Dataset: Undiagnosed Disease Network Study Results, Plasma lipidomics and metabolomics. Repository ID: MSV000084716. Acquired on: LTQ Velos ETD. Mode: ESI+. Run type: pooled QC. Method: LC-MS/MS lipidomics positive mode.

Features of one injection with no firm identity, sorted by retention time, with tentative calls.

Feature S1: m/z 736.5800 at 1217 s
125.000:3
184.074:100 <C5H15NO4P+>
185.077:24
186.078:10
ID: A weak lead: PC O-32:0;O, C40H82NO8P, [M+H]+.

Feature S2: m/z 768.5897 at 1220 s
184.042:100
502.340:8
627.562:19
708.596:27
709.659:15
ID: Tentative composition C44H83NO7P+. This scan alone may not settle the call.

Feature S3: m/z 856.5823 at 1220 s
146.982:37 <C2H5NaO4P+>
469.270:2
513.238:4 <C27H39NaO6P+>
651.535:19
673.517:100
797.511:12 <C45H75NaO8P+>
ID: A weak lead: PC 40:6, C48H84NO8P, [M+Na]+.

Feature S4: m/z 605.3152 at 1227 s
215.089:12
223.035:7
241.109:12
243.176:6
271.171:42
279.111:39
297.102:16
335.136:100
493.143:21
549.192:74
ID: Ion formula C33H51O6P2+; adduct and structure open. This scan alone may not settle the call.

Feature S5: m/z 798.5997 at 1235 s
184.065:56
615.566:3
739.524:100 <C42H76O8P+>
ID: Tentative composition C45H85NO8P+. Class: Glycerophospholipids. This scan alone may not settle the call.

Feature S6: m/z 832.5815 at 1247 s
146.982:39 <C2H5NaO4P+>
341.305:7 <C21H41O3+>
489.238:4 <C25H39NaO6P+>
627.535:15
649.517:100
773.510:17 <C43H75NaO8P+>
832.584:5 <precursor>
ID: A weak lead: PC 38:4, C46H84NO8P, [M+Na]+.

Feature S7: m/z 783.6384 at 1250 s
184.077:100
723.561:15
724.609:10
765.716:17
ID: Tentative composition C45H88N2O6P+. This scan alone may not settle the call.

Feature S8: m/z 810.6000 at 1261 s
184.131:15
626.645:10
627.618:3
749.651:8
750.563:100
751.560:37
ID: Ion formula C46H85NO8P+; adduct and structure open.
